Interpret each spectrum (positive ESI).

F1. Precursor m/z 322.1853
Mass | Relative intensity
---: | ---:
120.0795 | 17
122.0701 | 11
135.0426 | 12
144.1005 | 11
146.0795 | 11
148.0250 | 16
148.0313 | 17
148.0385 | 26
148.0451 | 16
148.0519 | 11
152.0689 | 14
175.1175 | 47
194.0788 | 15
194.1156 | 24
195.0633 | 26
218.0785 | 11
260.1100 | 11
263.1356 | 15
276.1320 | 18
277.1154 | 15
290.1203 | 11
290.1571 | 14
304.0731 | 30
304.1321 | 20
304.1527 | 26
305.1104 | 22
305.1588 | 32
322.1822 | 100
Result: Ion formula probably C15H24N5O3+. Confidence 0.56. It comes off at 91 s.
Peaks:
  120.0795: C8H10N+
  122.0701: C6H8N3+
  135.0426: C8H7O2+
  144.1005: C7H14NO2+
  146.0795: C6H12NO3+
  148.0385: C8H6NO2+
  152.0689: C8H10NO2+
  175.1175: C6H15N4O2+
  194.0788: C10H12NO3+
  194.1156: C11H16NO2+
  218.0785: C12H12NO3+
  263.1356: C12H17N5O2+•
  276.1320: C14H18N3O3+ (CH6N2 lost)
  305.1588: C15H21N4O3+ (NH3 lost)
  322.1822: C15H24N5O3+ (precursor)

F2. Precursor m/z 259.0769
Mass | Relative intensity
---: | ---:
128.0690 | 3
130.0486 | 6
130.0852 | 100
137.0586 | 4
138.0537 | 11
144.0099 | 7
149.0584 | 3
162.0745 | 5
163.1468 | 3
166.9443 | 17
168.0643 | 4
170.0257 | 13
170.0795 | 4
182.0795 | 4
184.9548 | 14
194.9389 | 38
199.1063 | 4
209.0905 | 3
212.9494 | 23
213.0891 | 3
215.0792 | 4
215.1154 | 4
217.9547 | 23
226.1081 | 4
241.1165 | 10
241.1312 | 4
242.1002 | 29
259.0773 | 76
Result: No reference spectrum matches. No formula scored well. It comes off at 95 s.

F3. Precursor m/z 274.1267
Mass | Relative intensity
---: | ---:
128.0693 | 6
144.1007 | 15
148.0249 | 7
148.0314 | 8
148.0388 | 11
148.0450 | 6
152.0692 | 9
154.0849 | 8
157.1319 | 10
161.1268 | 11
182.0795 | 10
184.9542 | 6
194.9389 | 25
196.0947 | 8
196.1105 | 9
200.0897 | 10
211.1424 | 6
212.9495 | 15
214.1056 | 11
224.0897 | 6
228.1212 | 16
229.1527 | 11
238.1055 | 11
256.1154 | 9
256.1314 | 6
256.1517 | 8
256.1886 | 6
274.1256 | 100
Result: Ion formula probably C12H20NO6+. Confidence 0.78. It comes off at 97 s.
Chance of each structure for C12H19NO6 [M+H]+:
  0.13 Mycosporine-GABA, COC1=C(NCCCC(=O)O)CC(O)(CO)CC1=O
  0.04 COC(=O)CCC1(C)C(=O)NCC1(O)CC(=O)OC
  0.83 other
Peaks:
  128.0693: C6H10NO2+
  144.1007: C7H14NO2+
  148.0388: C8H6NO2+
  152.0692: C8H10NO2+
  154.0849: C8H12NO2+
  182.0795: C9H12NO3+ (C3H8O3 lost)
  196.0947: C10H14NO3+ (C2H6O3 lost)
  200.0897: C9H14NO4+ (C3H6O2 lost)
  214.1056: C10H16NO4+ (C2H4O2 lost)
  224.0897: C11H14NO4+ (CH6O2 lost)
  228.1212: C11H18NO4+ (CH2O2 lost)
  238.1055: C12H16NO4+ (2 H2O lost)
  256.1154: C12H18NO5+ (H2O lost)
  274.1256: C12H20NO6+ (precursor)

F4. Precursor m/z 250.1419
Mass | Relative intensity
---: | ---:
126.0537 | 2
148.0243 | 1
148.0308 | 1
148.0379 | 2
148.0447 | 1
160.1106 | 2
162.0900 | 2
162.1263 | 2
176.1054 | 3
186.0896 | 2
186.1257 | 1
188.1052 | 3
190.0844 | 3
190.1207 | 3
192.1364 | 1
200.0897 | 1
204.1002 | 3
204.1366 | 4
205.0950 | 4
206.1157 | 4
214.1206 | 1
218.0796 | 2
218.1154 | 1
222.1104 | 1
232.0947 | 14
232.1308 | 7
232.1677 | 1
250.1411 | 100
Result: The ion is C14H20NO3+. Confidence 0.99. It comes off at 104 s.
Peaks:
  126.0537: C6H8NO2+
  148.0379: C8H6NO2+
  160.1106: C11H14N+ (C3H6O3 lost)
  162.0900: C10H12NO+ (C4H8O2 lost)
  162.1263: C11H16N+ (C3H4O3 lost)
  176.1054: C11H14NO+ (C3H6O2 lost)
  186.0896: C12H12NO+ (C2H8O2 lost)
  186.1257: C13H16N+ (CH2O2 + H2O lost)
  188.1052: C12H14NO+ (C2H6O2 lost)
  190.0844: C11H12NO2+ (C3H8O lost)
  190.1207: C12H16NO+ (C2H4O2 lost)
  192.1364: C12H18NO+ (C2H2O2 lost)
  204.1002: C12H14NO2+ (C2H6O lost)
  204.1366: C13H18NO+ (CH2O2 lost)
  206.1157: C12H16NO2+ (C2H4O lost)
  214.1206: C14H16NO+ (2 H2O lost)
  218.1154: C13H16NO2+ (CH4O lost)
  222.1104: C12H16NO3+ (C2H4 lost)
  232.1308: C14H18NO2+ (H2O lost)
  250.1411: C14H20NO3+ (precursor)

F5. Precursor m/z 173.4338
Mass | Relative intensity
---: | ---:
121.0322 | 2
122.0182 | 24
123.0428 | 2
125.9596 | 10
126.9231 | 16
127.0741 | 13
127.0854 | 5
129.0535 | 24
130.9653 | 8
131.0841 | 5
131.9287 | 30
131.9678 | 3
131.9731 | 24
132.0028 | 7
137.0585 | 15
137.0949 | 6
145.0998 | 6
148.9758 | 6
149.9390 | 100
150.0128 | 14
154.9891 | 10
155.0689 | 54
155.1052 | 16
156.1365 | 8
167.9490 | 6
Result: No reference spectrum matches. No formula scored well. It comes off at 109 s.

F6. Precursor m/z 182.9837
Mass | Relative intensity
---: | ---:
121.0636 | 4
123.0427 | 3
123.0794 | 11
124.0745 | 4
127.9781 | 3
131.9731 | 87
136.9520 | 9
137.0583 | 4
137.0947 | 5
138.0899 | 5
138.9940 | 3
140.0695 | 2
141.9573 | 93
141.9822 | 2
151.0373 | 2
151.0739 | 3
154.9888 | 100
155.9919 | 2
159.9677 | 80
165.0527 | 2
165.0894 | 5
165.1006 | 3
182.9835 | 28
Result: Reads as inorganic or metal-containing ion. Confidence 0.80. It comes off at 113 s.

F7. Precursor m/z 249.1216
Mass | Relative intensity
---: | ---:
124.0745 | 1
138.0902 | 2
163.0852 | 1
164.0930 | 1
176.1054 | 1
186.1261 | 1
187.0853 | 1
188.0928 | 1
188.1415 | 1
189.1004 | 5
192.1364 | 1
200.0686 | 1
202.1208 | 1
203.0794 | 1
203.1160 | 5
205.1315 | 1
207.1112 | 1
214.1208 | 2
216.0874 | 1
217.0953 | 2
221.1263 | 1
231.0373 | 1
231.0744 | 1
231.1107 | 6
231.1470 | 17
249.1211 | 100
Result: The ion is C13H17N2O3+. It comes off at 121 s.

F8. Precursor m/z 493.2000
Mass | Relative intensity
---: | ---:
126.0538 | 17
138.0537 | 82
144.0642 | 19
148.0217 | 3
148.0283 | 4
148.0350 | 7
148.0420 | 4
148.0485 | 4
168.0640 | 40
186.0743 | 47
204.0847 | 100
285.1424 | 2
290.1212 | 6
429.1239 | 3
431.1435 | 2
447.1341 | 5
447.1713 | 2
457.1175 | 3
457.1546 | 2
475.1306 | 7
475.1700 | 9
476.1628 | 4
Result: Likely formula C20H32N2O12 ([M+H]+, ion C20H33N2O12+). Likely class: Organooxygen compounds. Confidence 0.90. It comes off at 123 s.
Peaks:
  126.0538: C6H8NO2+
  138.0537: C7H8NO2+
  144.0642: C6H10NO3+
  168.0640: C8H10NO3+
  186.0743: C8H12NO4+
  204.0847: C8H14NO5+
  290.1212: C12H20NO7+

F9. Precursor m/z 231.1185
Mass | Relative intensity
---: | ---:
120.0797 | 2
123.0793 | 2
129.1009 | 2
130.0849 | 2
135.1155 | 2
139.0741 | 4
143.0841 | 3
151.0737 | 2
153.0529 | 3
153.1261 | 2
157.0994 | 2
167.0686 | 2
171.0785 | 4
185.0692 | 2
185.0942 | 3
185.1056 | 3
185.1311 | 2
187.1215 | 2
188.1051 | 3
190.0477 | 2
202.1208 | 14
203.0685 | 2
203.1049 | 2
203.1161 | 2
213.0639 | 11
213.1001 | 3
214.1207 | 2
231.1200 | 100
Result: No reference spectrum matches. No formula scored well. Fragments with one fitting formula: 157.0994 C12H13+, 143.0841 C11H11+, 129.1009 C6H13N2O+. It comes off at 127 s.

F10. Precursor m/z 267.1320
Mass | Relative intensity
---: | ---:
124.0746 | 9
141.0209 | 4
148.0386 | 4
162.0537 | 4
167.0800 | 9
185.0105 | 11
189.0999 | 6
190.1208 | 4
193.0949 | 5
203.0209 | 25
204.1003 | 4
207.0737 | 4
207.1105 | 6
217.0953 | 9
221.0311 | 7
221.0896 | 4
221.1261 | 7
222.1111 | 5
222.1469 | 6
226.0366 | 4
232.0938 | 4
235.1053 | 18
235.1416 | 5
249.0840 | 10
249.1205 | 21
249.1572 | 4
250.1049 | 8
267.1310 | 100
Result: Likely formula C13H18N2O4 ([M+H]+, ion C13H19N2O4+). Confidence 0.85. It comes off at 129 s.
Peaks:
  124.0746: C7H10NO+
  148.0386: C8H6NO2+
  162.0537: C9H8NO2+
  167.0800: C8H11N2O2+
  189.0999: C11H13N2O+ (C2H6O3 lost)
  190.1208: C12H16NO+ (CH3NO3 lost)
  193.0949: C10H13N2O2+ (C3H6O2 lost)
  204.1003: C12H14NO2+ (CH5NO2 lost)
  207.0737: C10H11N2O3+ (C3H8O lost)
  207.1105: C11H15N2O2+ (C2H4O2 lost)
  217.0953: C12H13N2O2+ (CH6O2 lost)
  221.0896: C11H13N2O3+ (C2H6O lost)
  221.1261: C12H17N2O2+ (CH2O2 lost)
  222.1111: C12H16NO3+ (CH3NO lost)
  235.1053: C12H15N2O3+ (CH4O lost)
  249.1205: C13H17N2O3+ (H2O lost)
  250.1049: C13H16NO4+ (NH3 lost)
  267.1310: C13H19N2O4+ (precursor)

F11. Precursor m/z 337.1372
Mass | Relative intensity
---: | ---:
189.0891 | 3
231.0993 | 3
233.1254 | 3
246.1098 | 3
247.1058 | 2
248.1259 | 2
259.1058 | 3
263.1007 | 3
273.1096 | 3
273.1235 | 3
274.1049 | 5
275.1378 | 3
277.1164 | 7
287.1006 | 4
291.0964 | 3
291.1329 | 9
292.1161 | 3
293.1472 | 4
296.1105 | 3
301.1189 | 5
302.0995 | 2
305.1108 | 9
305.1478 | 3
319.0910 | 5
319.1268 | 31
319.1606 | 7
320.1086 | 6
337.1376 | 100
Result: Ion formula probably C16H21N2O6+. Confidence 0.81. It comes off at 134 s.
Peaks:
  189.0891: C12H13O2+
  231.0993: C14H15O3+
  246.1098: C14H16NO3+ (C2H5NO3 lost)
  247.1058: C13H15N2O3+ (C3H6O3 lost)
  248.1259: C14H18NO3+ (C2H3NO3 lost)
  259.1058: C14H15N2O3+ (C2H6O3 lost)
  263.1007: C13H15N2O4+ (C3H6O2 lost)
  274.1049: C15H16NO4+ (CH5NO2 lost)
  277.1164: C14H17N2O4+ (C2H4O2 lost)
  287.1006: C15H15N2O4+ (CH6O2 lost)
  292.1161: C15H18NO5+ (CH3NO lost)
  293.1472: C15H21N2O4+ (CO2 lost)
  296.1105: C14H18NO6+ (C2H3N lost)
  302.0995: C16H16NO5+ (H2O + NH3 lost)
  305.1108: C15H17N2O5+ (CH4O lost)
  319.1268: C16H19N2O5+ (H2O lost)
  337.1376: C16H21N2O6+ (precursor)

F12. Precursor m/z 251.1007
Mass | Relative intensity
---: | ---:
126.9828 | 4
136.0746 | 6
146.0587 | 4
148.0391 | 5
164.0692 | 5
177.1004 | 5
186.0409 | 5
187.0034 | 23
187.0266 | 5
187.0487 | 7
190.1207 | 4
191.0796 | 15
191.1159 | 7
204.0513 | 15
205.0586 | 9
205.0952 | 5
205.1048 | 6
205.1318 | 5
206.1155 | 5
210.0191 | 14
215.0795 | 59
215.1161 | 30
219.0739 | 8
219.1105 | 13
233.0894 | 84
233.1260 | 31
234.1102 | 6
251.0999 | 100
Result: Ion formula probably C12H15N2O4+. Confidence 0.82. It comes off at 142 s.
Peaks:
  136.0746: C8H10NO+
  146.0587: C9H8NO+
  164.0692: C9H10NO2+ (C3H5NO2 lost)
  177.1004: C10H13N2O+ (C2H2O3 lost)
  187.0487: C10H7N2O2+ (C2H8O2 lost)
  191.0796: C10H11N2O2+ (C2H4O2 lost)
  204.0513: C10H8N2O3+•
  205.0586: C10H9N2O3+ (C2H6O lost)
  205.0952: C11H13N2O2+ (CH2O2 lost)
  215.0795: C12H11N2O2+ (2 H2O lost)
  219.0739: C11H11N2O3+ (CH4O lost)
  233.0894: C12H13N2O3+ (H2O lost)
  251.0999: C12H15N2O4+ (precursor)

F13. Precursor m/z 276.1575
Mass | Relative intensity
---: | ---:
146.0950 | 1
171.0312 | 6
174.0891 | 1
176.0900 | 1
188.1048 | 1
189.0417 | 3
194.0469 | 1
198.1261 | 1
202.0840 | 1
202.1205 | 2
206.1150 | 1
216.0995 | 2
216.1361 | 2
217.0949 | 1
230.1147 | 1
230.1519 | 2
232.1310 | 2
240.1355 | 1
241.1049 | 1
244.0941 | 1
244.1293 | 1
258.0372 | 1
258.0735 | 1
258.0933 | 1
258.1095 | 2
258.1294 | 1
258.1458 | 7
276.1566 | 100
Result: Likely formula C16H21NO3 ([M+H]+, ion C16H22NO3+). Confidence 0.80. It comes off at 144 s.
Chance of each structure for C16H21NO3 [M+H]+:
  0.29 Annotine, CC12CC34C5CCCN3CC=CC4(O)C1CC5OC2=O
  0.71 other
Peaks:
  146.0950: C10H12N+
  174.0891: C11H12NO+
  188.1048: C12H14NO+ (C4H8O2 lost)
  198.1261: C14H16N+ (C2H6O3 lost)
  202.0840: C12H12NO2+ (C4H10O lost)
  202.1205: C13H16NO+ (C3H6O2 lost)
  206.1150: C12H16NO2+ (C4H6O lost)
  216.0995: C13H14NO2+ (C3H8O lost)
  216.1361: C14H18NO+ (C2H4O2 lost)
  230.1147: C14H16NO2+ (C2H6O lost)
  230.1519: C15H20NO+ (CH2O2 lost)
  232.1310: C14H18NO2+ (C2H4O lost)
  240.1355: C16H18NO+ (2 H2O lost)
  258.1458: C16H20NO2+ (H2O lost)
  276.1566: C16H22NO3+ (precursor)

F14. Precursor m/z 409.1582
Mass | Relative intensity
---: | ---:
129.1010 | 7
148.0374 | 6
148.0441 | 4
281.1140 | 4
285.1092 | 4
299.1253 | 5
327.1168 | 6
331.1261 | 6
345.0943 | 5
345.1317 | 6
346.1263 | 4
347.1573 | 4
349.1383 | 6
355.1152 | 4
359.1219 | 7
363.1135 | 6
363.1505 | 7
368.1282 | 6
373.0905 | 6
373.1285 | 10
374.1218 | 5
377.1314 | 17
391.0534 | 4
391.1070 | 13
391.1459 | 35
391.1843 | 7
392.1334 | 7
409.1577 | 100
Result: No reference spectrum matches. No formula scored well. Precursor loses H2O to 391.1459, CH4O to 377.1314, H2O + NH3 to 374.1218. Fragments with one fitting formula: 129.1010 C6H13N2O+. It comes off at 152 s.

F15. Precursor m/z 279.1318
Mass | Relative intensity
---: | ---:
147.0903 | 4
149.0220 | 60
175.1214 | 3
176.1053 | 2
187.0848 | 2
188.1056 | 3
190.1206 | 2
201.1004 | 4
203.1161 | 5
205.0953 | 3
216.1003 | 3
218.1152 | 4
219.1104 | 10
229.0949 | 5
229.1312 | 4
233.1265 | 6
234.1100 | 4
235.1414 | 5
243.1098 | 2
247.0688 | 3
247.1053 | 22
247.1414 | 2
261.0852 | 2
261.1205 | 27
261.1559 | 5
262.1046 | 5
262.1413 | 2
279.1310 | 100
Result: The ion is C14H19N2O4+. This scan alone may not settle the call. Confidence 0.91. It comes off at 153 s.
Peaks:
  147.0903: C9H11N2+
  149.0220: C8H5O3+
  175.1214: C11H15N2+
  188.1056: C12H14NO+ (C2H5NO3 lost)
  201.1004: C12H13N2O+ (C2H6O3 lost)
  203.1161: C12H15N2O+ (C2H4O3 lost)
  205.0953: C11H13N2O2+ (C3H6O2 lost)
  216.1003: C13H14NO2+ (CH5NO2 lost)
  218.1152: C13H16NO2+ (CH3NO2 lost)
  219.1104: C12H15N2O2+ (C2H4O2 lost)
  229.0949: C13H13N2O2+ (CH6O2 lost)
  233.1265: C13H17N2O2+ (CH2O2 lost)
  234.1100: C13H16NO3+ (CH3NO lost)
  235.1414: C13H19N2O2+ (CO2 lost)
  243.1098: C14H15N2O2+ (2 H2O lost)
  247.1053: C13H15N2O3+ (CH4O lost)
  261.1205: C14H17N2O3+ (H2O lost)
  262.1046: C14H16NO4+ (NH3 lost)
  279.1310: C14H19N2O4+ (precursor)

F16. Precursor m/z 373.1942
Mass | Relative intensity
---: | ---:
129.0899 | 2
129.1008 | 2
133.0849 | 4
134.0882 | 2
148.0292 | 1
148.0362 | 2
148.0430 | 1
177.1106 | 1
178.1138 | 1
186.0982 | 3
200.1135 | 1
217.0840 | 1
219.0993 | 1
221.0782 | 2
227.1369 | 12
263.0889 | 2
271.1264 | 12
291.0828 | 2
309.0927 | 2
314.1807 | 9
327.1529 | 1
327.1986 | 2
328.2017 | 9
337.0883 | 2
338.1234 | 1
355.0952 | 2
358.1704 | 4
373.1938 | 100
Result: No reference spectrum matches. No formula scored well. Precursor loses C2H6O to 327.1529, C6H10O4 to 227.1369. Fragments with one fitting formula: 133.0849 C6H13O3+, 129.1008 C6H13N2O+, 129.0899 C7H13O2+. It comes off at 153 s.

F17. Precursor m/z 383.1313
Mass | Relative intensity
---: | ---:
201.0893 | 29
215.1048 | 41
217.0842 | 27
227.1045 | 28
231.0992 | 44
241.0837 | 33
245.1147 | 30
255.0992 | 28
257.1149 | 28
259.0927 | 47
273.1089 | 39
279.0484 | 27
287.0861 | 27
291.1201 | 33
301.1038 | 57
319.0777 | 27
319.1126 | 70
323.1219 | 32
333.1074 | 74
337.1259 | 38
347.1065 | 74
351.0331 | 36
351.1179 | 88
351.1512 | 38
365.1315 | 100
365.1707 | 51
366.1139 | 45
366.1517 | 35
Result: The ion is C18H23O9+. Another ion of the same compound would help confirm this. It comes off at 172 s.

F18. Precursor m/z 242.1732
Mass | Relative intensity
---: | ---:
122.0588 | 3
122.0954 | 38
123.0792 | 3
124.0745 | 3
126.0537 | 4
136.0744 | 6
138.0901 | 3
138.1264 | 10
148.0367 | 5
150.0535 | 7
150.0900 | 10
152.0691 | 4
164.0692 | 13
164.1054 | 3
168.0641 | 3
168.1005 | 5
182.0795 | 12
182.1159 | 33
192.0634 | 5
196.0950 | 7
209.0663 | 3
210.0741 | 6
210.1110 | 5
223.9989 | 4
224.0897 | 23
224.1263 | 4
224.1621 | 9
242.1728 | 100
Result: Likely formula C13H23NO3 ([M+H]+, ion C13H24NO3+). It comes off at 173 s.

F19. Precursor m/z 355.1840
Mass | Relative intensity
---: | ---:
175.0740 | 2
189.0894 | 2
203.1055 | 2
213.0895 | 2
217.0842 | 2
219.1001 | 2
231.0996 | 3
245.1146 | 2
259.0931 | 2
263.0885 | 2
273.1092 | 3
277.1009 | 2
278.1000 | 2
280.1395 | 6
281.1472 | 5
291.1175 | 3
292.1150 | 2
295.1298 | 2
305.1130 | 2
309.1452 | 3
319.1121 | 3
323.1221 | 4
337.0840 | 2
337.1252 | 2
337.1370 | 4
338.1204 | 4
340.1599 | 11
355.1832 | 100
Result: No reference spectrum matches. Formula candidates: C17H27N2O6+, score 0.63. The first would be C17H26N2O6 as [M+H]+. Assuming C17H27N2O6+: main product ions: 292.1150 C15H18NO5+, 281.1472 C14H21N2O4+, 278.1000 C14H16NO5+, 273.1092 C16H17O4+, 263.0885 C14H15O5+, 245.1146 C15H17O3+, 231.0996 C14H15O3+, 219.1001 C13H15O3+, 213.0895 C14H13O2+, 203.1055 C13H15O2+, 189.0894 C12H13O2+, 175.0740 C11H11O2+. It comes off at 176 s.

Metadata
Listed for the study as a whole: Synechococcus, environmental samples
Instrument: Orbitrap Fusion
Preparation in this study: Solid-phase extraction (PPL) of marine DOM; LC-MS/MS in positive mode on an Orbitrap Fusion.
Material: algal extract diluted in marine DOM
Method: positive mode MS2, Orbitrap Fusion
Project: DOM Interlab-LCMS 2021 - lab20
Tags: DOM, Inter-Lab study
